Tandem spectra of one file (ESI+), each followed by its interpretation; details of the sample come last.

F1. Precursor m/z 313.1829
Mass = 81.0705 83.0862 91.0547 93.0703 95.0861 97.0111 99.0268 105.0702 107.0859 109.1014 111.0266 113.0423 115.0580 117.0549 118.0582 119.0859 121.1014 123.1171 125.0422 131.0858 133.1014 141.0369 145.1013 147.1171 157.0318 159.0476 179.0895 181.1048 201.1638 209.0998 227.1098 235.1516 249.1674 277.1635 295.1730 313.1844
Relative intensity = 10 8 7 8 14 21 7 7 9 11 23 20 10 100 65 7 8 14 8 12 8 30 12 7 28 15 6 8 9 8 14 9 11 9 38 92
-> Best ion formula, uncertain: C17H29O3S+. This scan alone may not settle the call. Estimated probability 0.81. Eluted at 4.4 min.
Annotated peaks: 313.1844 precursor; 295.1730 C17H27O2S+ (loss of H2O); 277.1635 C17H25OS+ (loss of 2 H2O); 249.1674 C16H25S+ (loss of CH2O2 + H2O); 235.1516 C15H23S+ (loss of C2H6O3); 227.1098 C12H19O2S+ (loss of C5H10O); 209.0998 C12H17OS+; 201.1638 C15H21+; 181.1048 C11H17S+; 179.0895 C11H15S+; 159.0476 C7H11O2S+; 157.0318 C7H9O2S+; 147.1171 C11H15+; 145.1013 C11H13+; 141.0369 C7H9OS+; 133.1014 C10H13+; 131.0858 C10H11+; 125.0422 C7H9S+; 123.1171 C9H15+; 121.1014 C9H13+; 119.0859 C9H11+; 117.0549 C5H9O3+; 115.0580 C6H11S+; 113.0423 C6H9S+; 111.0266 C6H7S+; 109.1014 C8H13+; 107.0859 C8H11+; 105.0702 C8H9+; 99.0268 C5H7S+; 97.0111 C5H5S+; 95.0861 C7H11+; 93.0703 C7H9+; 91.0547 C7H7+; 83.0862 C6H11+; 81.0705 C6H9+

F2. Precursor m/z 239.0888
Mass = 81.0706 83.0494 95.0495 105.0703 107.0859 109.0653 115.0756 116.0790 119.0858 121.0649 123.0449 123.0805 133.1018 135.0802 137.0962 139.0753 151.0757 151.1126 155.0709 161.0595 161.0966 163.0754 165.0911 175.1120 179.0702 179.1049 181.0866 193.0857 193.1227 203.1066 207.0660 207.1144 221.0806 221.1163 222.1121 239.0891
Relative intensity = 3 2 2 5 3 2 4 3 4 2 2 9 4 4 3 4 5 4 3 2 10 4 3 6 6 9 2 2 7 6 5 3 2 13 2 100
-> Composition C10H16NaO5+; not identified further. Another ion of the same compound would help confirm this. Estimated probability 0.97. Eluted at 4.7 min.
Annotated peaks: 239.0891 precursor; 181.0866 C10H13O3+ (loss of H3NaO2); 179.0702 C10H11O3+ (loss of H5NaO2); 165.0911 C10H13O2+ (loss of H3NaO3); 163.0754 C10H11O2+ (loss of H5NaO3); 161.0595 C10H9O2+ (loss of H7NaO3); 155.0709 C8H11O3+ (loss of C2H5NaO2); 151.0757 C9H11O2+ (loss of CH5NaO3); 139.0753 C8H11O2+; 137.0962 C9H13O+; 135.0802 C9H11O+; 123.0805 C8H11O+; 123.0449 C7H7O2+; 121.0649 C8H9O+; 119.0858 C9H11+; 115.0756 C6H11O2+; 109.0653 C7H9O+; 107.0859 C8H11+; 105.0703 C8H9+; 95.0495 C6H7O+; 83.0494 C5H7O+; 81.0706 C6H9+

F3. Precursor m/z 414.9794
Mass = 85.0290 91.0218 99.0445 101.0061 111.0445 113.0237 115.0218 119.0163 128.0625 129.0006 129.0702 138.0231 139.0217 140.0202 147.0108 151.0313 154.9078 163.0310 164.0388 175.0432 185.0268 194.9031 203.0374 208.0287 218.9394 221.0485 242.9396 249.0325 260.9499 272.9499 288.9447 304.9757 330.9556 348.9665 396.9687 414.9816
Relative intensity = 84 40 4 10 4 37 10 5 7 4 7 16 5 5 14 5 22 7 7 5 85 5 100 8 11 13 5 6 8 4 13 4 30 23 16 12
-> Losses from the precursor: H2O to 396.9687. Fragments with one fitting formula: 129.0702 C10H9+, 113.0237 C5H5O3+, 85.0290 C4H5O2+. Eluted at 4.5 min.

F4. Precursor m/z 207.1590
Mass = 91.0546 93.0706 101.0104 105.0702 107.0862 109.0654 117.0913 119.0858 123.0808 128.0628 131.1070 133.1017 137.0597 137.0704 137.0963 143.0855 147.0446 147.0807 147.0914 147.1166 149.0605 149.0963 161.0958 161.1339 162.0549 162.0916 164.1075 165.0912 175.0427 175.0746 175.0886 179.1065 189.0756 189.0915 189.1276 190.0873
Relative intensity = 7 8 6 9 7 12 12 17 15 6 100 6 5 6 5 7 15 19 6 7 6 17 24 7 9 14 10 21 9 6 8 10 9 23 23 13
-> C10H23O4+; most likely C10H22O4 as [M+H]+. No structure assigned. Eluted at 4.6 min.

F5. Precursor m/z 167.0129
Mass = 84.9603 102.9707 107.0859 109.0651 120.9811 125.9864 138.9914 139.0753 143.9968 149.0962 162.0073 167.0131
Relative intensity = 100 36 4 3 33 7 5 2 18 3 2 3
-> Likely inorganic or metal-containing ion. Estimated probability 0.80. Eluted at 4.7 min.

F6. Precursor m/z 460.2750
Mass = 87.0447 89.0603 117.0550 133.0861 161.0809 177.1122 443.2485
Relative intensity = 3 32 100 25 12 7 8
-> [M+NH4]+ of C19H38O11, probably COC(=O)COCCOCCOCCOCCOCCOCCOCCOCCO. Class: Carboxylic acids and derivatives. Estimated probability 0.74. Eluted at 4.6 min.
Annotated peaks: 443.2485 C19H39O11+ (loss of NH3); 177.1122 C8H17O4+ from *CCOCCOCCOCCO; 161.0809 C7H13O4+; 133.0861 C6H13O3+ from *CCOCCOCCO; 117.0550 C5H9O3+; 89.0603 C4H9O2+ from *CCOCCO
Structure candidates for C19H38O11 [M+NH4]+, most likely first: 74% COC(=O)COCCOCCOCCOCCOCCOCCOCCOCCO; 5% O=C(O)CCOCCOCCOCCOCCOCCOCCOCCOCCO; 21% other

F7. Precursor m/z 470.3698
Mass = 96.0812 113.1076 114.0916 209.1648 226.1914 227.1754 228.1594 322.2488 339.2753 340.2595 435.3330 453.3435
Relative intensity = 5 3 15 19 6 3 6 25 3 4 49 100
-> [M+NH4]+ of C24H44N4O4; best candidate, uncertain: O=C1CCCCCNC(=O)CCCCCNC(=O)CCCCCNC(=O)CCCCCN1. Class: Lactams. Estimated probability 0.63. Eluted at 4.4 min.
Annotated peaks: 453.3435 C24H45N4O4+ (loss of NH3); 435.3330 C24H43N4O3+ (loss of H2O + NH3); 340.2595 C18H34N3O3+; 322.2488 C18H32N3O2+; 228.1594 C12H22NO3+; 226.1914 C12H24N3O+; 209.1648 C12H21N2O+; 114.0916 C6H12NO+; 96.0812 C6H10N+
Structure candidates for C24H44N4O4 [M+NH4]+, most likely first: 63% O=C1CCCCCNC(=O)CCCCCNC(=O)CCCCCNC(=O)CCCCCN1; 37% other

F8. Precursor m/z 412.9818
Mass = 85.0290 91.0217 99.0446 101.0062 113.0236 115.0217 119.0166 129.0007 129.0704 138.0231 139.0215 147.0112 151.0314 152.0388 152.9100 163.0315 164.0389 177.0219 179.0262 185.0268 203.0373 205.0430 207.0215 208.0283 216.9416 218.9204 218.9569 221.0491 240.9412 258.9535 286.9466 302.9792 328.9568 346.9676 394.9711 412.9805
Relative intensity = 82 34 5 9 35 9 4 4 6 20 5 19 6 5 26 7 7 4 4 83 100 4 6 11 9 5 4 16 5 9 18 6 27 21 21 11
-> Likely metal adduct ion. Estimated probability 0.55. Eluted at 4.5 min.

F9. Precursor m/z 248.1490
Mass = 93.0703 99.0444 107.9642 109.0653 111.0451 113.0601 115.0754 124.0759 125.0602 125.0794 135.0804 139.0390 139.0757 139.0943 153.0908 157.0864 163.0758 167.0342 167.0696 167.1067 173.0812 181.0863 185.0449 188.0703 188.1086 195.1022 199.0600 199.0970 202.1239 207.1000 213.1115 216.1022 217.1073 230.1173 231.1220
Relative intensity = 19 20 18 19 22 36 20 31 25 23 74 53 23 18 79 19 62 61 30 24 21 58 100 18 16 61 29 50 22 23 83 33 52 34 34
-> Best ion formula, uncertain: C11H22NO5+. Estimated probability 0.82. Eluted at 4.6 min.
Annotated peaks: 217.1073 C10H17O5+ (loss of CH5N); 213.1115 C11H17O4+ (loss of H2O + NH3); 199.0970 C10H15O4+ (loss of CH7NO); 195.1022 C11H15O3+ (loss of 2 H2O + NH3); 181.0863 C10H13O3+ (loss of CH9NO2); 173.0812 C8H13O4+ (loss of C3H9NO); 167.1067 C10H15O2+ (loss of CH7NO3); 167.0696 C9H11O3+ (loss of C2H11NO2); 163.0758 C10H11O2+ (loss of CH11NO3); 157.0864 C8H13O3+ (loss of C3H9NO2); 153.0908 C9H13O2+ (loss of C2H9NO3); 139.0757 C8H11O2+; 135.0804 C9H11O+; 125.0602 C7H9O2+; 124.0759 C7H10NO+; 115.0754 C6H11O2+; 113.0601 C6H9O2+; 111.0451 C6H7O2+; 109.0653 C7H9O+; 99.0444 C5H7O2+; 93.0703 C7H9+
Structure candidates for C11H18O5 [M+NH4]+, most likely first: 10% Necpyrone B, COC1=CC(=O)OC(C(O)CCC(C)O)C1; 9% Necpyrone D, CCC(O)CC(O)C1CC(OC)=CC(=O)O1; 4% COC1OC(=O)C(C)C2C(O)CC(CO)C12; 77% other

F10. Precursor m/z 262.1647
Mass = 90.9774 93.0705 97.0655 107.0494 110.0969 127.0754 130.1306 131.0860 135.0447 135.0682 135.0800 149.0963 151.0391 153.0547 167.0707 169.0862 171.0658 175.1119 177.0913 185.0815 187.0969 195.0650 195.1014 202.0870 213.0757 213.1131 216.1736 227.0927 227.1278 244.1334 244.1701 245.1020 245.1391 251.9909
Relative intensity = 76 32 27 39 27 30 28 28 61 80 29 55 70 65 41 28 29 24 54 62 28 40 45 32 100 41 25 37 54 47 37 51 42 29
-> Best ion formula, uncertain: C12H24NO5+. This scan alone may not settle the call. Estimated probability 0.81. Eluted at 4.6 min.
Annotated peaks: 245.1391 C12H21O5+ (loss of NH3); 227.1278 C12H19O4+ (loss of H2O + NH3); 213.1131 C11H17O4+ (loss of CH7NO); 195.1014 C11H15O3+ (loss of CH9NO2); 187.0969 C9H15O4+ (loss of C3H9NO); 185.0815 C9H13O4+ (loss of C3H11NO); 177.0913 C11H13O2+ (loss of CH11NO3); 169.0862 C9H13O3+ (loss of C3H11NO2); 167.0707 C9H11O3+ (loss of C3H13NO2); 149.0963 C10H13O+; 135.0800 C9H11O+; 135.0682 C8H9NO+•; 135.0447 C8H7O2+; 131.0860 C10H11+; 127.0754 C7H11O2+; 110.0969 C7H12N+; 107.0494 C7H7O+; 97.0655 C6H9O+; 93.0705 C7H9+

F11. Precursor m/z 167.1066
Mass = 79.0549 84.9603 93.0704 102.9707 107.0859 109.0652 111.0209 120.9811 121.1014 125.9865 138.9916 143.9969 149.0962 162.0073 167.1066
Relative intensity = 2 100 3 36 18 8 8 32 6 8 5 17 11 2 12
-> Best ion formula, uncertain: C10H15O2+. Possibly formed in the source. Some main peaks are unassigned, so the spectrum may be mixed. Eluted at 4.6 min.

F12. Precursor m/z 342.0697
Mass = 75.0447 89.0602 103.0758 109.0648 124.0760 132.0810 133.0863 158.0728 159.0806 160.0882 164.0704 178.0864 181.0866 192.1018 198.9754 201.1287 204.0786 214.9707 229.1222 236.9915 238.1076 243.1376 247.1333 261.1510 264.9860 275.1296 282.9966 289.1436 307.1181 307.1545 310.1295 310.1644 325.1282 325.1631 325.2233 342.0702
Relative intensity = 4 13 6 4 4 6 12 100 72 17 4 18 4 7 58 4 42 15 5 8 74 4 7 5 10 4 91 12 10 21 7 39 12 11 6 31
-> Best ion formula, uncertain: C15H21BrNO3+. Estimated probability 0.65. Eluted at 4.4 min.
Annotated peaks: 342.0702 precursor; 282.9966 C12H12BrO3+ (loss of C3H9N); 264.9860 C12H10BrO2+ (loss of C3H11NO); 247.1333 C15H19O3+ (loss of H2BrN); 236.9915 C11H10BrO+; 229.1222 C15H17O2+; 214.9707 C8H8BrO2+; 204.0786 C12H12O3+•; 198.9754 C8H8BrO+; 192.1018 C11H14NO2+; 178.0864 C10H12NO2+; 164.0704 C9H10NO2+; 160.0882 C11H12O+•; 159.0806 C11H11O+; 158.0728 C11H10O+•; 132.0810 C9H10N+; 109.0648 C7H9O+; 103.0758 C5H11O2+

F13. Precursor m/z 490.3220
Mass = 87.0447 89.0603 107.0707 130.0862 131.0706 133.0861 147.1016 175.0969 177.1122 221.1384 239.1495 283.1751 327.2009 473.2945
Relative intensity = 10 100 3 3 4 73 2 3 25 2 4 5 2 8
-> [M+NH4]+ of C21H44O11, probably COCCOCCOCCOCCOCCOCCOCCOCCOCCOCCO. Class: Organooxygen compounds. Estimated probability 0.71. Eluted at 4.4 min.
Annotated peaks: 283.1751 C12H27O7+ from *OCCOCCOCCOCCOCCOCCO; 177.1122 C8H17O4+; 133.0861 C6H13O3+; 89.0603 C4H9O2+; 87.0447 C4H7O2+
Structure candidates for C21H44O11 [M+NH4]+, most likely first: 71% COCCOCCOCCOCCOCCOCCOCCOCCOCCOCCO; 29% other

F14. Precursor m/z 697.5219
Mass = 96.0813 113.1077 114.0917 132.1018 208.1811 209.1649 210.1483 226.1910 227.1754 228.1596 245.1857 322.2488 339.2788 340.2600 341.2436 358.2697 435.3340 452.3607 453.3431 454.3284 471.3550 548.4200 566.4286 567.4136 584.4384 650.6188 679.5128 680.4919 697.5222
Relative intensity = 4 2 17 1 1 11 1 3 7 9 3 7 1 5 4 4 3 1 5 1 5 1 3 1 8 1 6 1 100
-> [M+H]+ of C36H68N6O7, probably NCCCCCC(=O)NCCCCCC(=O)NCCCCCC(=O)NCCCCCC(=O)NCCCCCC(=O)NCCCCCC(=O)O. Estimated probability 0.79. Eluted at 4.7 min.
Annotated peaks: 697.5222 precursor; 679.5128 C36H67N6O6+ (loss of H2O); 584.4384 C30H58N5O6+; 566.4286 C30H56N5O5+; 471.3550 C24H47N4O5+ from *NCCCCCC(=O)NCCCCCC(=O)NCCCCCC(=O)NCCCCCC(=O)O; 454.3284 C24H44N3O5+ from *CCCCCC(=O)NCCCCCC(=O)NCCCCCC(=O)NCCCCCC(=O)O; 453.3431 C24H45N4O4+ from *C(=O)CCCCCNC(=O)CCCCCNC(=O)CCCCCNC(=O)CCCCCN; 452.3607 C24H46N5O3+; 435.3340 C24H43N4O3+; 358.2697 C18H36N3O4+ from *NCCCCCC(=O)NCCCCCC(=O)NCCCCCC(=O)O; 341.2436 C18H33N2O4+ from *CCCCCC(=O)NCCCCCC(=O)NCCCCCC(=O)O; 340.2600 C18H34N3O3+ from *C(=O)CCCCCNC(=O)CCCCCNC(=O)CCCCCN; 322.2488 C18H32N3O2+; 245.1857 C12H25N2O3+ from *NCCCCCC(=O)NCCCCCC(=O)O; 228.1596 C12H22NO3+ from *CCCCCC(=O)NCCCCCC(=O)O; 227.1754 C12H23N2O2+ from *C(=O)CCCCCNC(=O)CCCCCN; 226.1910 C12H24N3O+; 209.1649 C12H21N2O+; 208.1811 C12H22N3+; 114.0917 C6H12NO+ from *C(=O)CCCCCN; 113.1077 C6H13N2+; 96.0813 C6H10N+
Structure candidates for C36H68N6O7 [M+H]+, most likely first: 79% NCCCCCC(=O)NCCCCCC(=O)NCCCCCC(=O)NCCCCCC(=O)NCCCCCC(=O)NCCCCCC(=O)O; 21% other

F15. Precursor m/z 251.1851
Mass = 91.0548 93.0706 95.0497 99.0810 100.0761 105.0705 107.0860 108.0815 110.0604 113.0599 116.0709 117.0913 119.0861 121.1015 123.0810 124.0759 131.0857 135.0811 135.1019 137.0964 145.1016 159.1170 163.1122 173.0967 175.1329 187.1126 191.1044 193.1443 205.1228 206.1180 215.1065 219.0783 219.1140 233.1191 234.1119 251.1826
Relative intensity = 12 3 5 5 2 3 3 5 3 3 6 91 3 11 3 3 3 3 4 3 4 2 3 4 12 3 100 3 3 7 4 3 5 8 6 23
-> C12H27O5+; most likely C12H26O5 as [M+H]+. No structure assigned. Class: Organooxygen compounds. Estimated probability 0.92. Eluted at 4.5 min.
Annotated peaks: 175.1329 C9H19O3+ (loss of C3H8O2); 135.1019 C6H15O3+; 121.1015 C9H13+; 117.0913 C6H13O2+; 99.0810 C6H11O+; 95.0497 C6H7O+; 91.0548 C7H7+
Structure candidates for C12H26O5 [M+H]+, most likely first: 18% Tetrapropylene glycol, CC(O)COC(C)COC(C)COC(C)CO; 10% 3-[3-[3-(3-hydroxypropoxy)propoxy]propoxy]propan-1-ol, OCCCOCCCOCCCOCCCO; 5% CC(O)COCC(C)OC(C)COCC(C)O; 5% CC(O)COC(C)COCC(C)OCC(C)O; 62% other

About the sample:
Source given for the study: environmental samples
Mass spectrometer: Q Exactive
Preparation in this study: Solid-phase extraction (PPL) of seawater DOM; 2D-LC with first-dimension fractionation, then reversed-phase LC-MS/MS on Q Exactive, acidic and basic conditions.
Setting: surface seawater, pier
Material: seawater dissolved organic matter
Method: acidic mobile phase
Data set: 2D-DOM I
MassIVE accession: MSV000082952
